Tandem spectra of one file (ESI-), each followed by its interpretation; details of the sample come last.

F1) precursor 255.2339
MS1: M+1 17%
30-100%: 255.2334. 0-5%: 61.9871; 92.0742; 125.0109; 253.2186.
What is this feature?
Ion formula probably C16H31O2-. Observed at 889 s. Energy setting: 24.

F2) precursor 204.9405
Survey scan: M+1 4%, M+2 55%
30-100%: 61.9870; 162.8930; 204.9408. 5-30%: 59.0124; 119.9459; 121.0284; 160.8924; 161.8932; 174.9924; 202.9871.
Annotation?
Likely inorganic or metal-containing ion. Observed at 891 s. Energy setting: 24.

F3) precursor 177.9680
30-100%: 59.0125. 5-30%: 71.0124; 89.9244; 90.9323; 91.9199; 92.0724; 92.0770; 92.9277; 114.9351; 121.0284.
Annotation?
Likely inorganic or metal-containing ion. Observed at 892 s. Energy setting: 24.

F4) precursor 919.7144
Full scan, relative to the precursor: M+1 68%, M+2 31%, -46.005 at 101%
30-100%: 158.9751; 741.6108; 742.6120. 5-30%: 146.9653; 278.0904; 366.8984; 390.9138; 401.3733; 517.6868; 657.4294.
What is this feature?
Ion formula probably C50H100N2O10P-. This ion alone may not settle the call. Observed at 894 s. Energy setting: 24.
Fragment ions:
  401.3733: C23H49N2O3-
  742.6120: C43H85NO6P-

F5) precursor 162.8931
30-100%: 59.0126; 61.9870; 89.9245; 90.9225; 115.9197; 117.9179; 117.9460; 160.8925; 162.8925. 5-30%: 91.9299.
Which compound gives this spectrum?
Likely inorganic or metal-containing ion. Observed at 894 s. Energy setting: 24.

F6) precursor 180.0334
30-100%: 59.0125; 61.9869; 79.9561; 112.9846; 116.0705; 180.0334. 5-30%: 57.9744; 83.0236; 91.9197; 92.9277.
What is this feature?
Candidate ion formulas, none certain: C5H10NO4S- (51% of fragment height). Assuming C5H10NO4S-: assigned ions: 116.0705 C5H10NO2-, 59.0125 C2H3O2-, 57.9744 CNS-. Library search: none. Observed at 899 s. Energy setting: 24.

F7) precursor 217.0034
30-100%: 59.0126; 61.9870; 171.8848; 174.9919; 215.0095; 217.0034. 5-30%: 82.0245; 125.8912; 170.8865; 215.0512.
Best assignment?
Neutral losses: C2H2O to 174.9919. Formula: undetermined. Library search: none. Observed at 899 s. Energy setting: 24.

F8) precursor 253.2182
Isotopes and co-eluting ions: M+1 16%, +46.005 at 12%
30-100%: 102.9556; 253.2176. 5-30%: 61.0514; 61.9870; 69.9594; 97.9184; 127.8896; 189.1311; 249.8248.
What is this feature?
Ion formula probably C16H29O2-. Possibly formed in the source. Much of the strong signal is not assigned to this ion. Observed at 899 s. Energy setting: 24.

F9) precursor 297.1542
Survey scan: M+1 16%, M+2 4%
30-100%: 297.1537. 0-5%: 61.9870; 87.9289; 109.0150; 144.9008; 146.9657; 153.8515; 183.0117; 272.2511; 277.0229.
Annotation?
The ion is C16H25O3S-. A better scan would help confirm this. Observed at 901 s. Energy setting: 24.

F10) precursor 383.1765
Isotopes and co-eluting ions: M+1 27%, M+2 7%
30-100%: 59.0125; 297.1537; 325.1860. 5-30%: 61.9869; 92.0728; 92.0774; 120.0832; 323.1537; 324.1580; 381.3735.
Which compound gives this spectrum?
Neutral losses: C2H4O2 to 323.1537. Candidate ion formulas, none certain: C25H23N2O2- (60% of fragment height). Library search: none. Observed at 901 s. Energy setting: 24.

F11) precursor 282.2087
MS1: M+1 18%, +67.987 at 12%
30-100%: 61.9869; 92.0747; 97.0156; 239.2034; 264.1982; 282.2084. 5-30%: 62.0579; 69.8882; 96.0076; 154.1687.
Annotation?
Ion formula probably C16H28NO3-. Observed at 902 s. Energy setting: 24.

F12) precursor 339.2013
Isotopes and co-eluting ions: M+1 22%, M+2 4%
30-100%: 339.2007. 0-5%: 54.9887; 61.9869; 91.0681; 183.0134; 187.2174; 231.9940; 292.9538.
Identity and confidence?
Ion formula probably C19H31O3S-. A better scan would help confirm this. Observed at 902 s. Energy setting: 24.

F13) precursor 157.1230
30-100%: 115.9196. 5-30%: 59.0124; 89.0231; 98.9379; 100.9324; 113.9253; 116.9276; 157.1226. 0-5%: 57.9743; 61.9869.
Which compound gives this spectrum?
Ion formula probably C9H17O2-. Much of the strong signal is not assigned to this ion. The spectrum may be mixed. Observed at 904 s. Energy setting: 24.

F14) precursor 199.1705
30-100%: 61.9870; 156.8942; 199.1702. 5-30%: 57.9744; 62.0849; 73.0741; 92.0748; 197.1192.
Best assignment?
Likely inorganic or metal-containing ion. The spectrum may be mixed. Observed at 906 s. Energy setting: 24.

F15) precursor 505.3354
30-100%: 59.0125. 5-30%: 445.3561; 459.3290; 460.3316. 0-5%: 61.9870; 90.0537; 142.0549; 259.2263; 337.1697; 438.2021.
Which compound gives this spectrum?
Formula: undetermined. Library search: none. The spectrum may be mixed. Observed at 906 s. Energy setting: 24.

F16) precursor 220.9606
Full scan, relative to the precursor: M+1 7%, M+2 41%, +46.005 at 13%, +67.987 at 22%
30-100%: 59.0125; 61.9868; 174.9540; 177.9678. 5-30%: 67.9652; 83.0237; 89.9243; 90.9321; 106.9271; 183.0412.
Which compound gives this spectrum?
Likely inorganic or metal-containing ion. Observed at 906 s. Energy setting: 24.

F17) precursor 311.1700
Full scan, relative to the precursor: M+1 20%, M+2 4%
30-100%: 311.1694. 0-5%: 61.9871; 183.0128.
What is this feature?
Ion formula probably C17H27O3S-. A better scan would help confirm this. Observed at 907 s. Energy setting: 24.
Fragment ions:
  183.0128: C8H7O3S-
  311.1694: precursor

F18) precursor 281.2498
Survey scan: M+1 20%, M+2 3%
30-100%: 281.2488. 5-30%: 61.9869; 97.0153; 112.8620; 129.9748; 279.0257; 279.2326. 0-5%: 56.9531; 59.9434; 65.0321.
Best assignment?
Ion formula probably C18H33O2-. A better scan would help confirm this. Observed at 907 s. Energy setting: 24.

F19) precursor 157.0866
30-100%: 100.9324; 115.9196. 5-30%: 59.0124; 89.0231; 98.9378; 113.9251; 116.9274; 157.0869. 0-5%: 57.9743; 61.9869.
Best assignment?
Formula: undetermined. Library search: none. The spectrum may be mixed. Observed at 907 s. Energy setting: 24.

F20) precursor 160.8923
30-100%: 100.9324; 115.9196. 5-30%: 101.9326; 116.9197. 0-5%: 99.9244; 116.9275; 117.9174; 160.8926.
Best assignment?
Likely inorganic or metal-containing ion. The spectrum may be mixed. Observed at 908 s. Energy setting: 24.

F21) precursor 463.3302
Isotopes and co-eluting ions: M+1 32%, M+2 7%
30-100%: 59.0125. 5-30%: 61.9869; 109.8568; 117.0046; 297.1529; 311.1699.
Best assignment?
Candidate ion formulas, none certain: C24H47O8- (52% of fragment height). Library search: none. Observed at 908 s. Energy setting: 24.

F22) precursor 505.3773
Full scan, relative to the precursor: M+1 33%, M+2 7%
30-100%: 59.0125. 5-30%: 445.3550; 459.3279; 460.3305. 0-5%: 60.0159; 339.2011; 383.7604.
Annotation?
Candidate ion formulas, none certain: C28H49N4O4- (79% of fragment height). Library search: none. Observed at 910 s. Energy setting: 24.

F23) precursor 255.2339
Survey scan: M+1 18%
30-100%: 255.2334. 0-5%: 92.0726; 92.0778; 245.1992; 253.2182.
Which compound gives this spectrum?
Ion formula probably C16H31O2-. Observed at 911 s. Energy setting: 24.

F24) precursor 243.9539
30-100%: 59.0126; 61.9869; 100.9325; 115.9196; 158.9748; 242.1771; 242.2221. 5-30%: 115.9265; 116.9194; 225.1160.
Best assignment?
Likely inorganic or metal-containing ion. Observed at 911 s. Energy setting: 24.

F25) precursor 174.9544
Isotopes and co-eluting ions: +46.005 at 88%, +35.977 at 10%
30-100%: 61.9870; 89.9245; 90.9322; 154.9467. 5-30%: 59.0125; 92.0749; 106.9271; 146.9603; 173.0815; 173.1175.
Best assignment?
Likely inorganic or metal-containing ion. Observed at 911 s. Energy setting: 24.

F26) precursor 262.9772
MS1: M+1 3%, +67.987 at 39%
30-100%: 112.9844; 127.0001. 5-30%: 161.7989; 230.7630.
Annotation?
Likely inorganic or metal-containing ion. Observed at 912 s. Energy setting: 24.

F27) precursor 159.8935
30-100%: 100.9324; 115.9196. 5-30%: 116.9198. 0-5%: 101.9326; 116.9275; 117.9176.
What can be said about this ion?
Likely inorganic or metal-containing ion. The spectrum may be mixed. Observed at 912 s. Energy setting: 24.

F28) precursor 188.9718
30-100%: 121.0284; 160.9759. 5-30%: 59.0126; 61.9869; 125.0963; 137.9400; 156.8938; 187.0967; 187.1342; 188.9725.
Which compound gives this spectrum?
Neutral losses: CO to 160.9759. Formula: undetermined. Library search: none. The spectrum may be mixed. Observed at 913 s. Energy setting: 24.

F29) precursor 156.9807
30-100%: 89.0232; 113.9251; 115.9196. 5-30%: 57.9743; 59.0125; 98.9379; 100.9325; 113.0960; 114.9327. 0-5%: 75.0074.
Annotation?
Likely inorganic or metal-containing ion. The spectrum may be mixed. Observed at 913 s. Energy setting: 24.

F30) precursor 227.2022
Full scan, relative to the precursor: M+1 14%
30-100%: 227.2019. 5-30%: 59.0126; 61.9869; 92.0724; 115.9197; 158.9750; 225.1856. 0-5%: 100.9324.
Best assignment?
Formula: undetermined. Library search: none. Observed at 914 s. Energy setting: 24.

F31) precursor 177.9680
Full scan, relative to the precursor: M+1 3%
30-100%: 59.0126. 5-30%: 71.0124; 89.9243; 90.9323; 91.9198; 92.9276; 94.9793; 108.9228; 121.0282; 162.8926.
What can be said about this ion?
Likely inorganic or metal-containing ion. Observed at 915 s. Energy setting: 24.

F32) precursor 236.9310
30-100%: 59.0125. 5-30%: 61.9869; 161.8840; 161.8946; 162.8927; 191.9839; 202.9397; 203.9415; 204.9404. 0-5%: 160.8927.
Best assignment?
Likely inorganic or metal-containing ion. The spectrum may be mixed. Observed at 916 s. Energy setting: 24.

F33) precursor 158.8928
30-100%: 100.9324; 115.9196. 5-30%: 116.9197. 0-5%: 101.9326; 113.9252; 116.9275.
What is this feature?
Likely inorganic or metal-containing ion. The spectrum may be mixed. Observed at 916 s. Energy setting: 24.

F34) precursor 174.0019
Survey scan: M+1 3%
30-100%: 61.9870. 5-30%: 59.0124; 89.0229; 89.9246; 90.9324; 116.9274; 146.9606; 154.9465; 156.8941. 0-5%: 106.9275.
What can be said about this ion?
Likely inorganic or metal-containing ion. Observed at 916 s. Energy setting: 24.

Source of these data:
Sample origin: Homo sapiens
Instrument: Thermo Q Exactive Orbitrap
Run details: strain: mobilized peripheral blood CD34+ cells; material: cultured cells; chromatography: Reversed phase; ACQUITY UPLC HSS T3 (150 x 2.1mm,1.8um); group: mPB-CD34+
Dataset: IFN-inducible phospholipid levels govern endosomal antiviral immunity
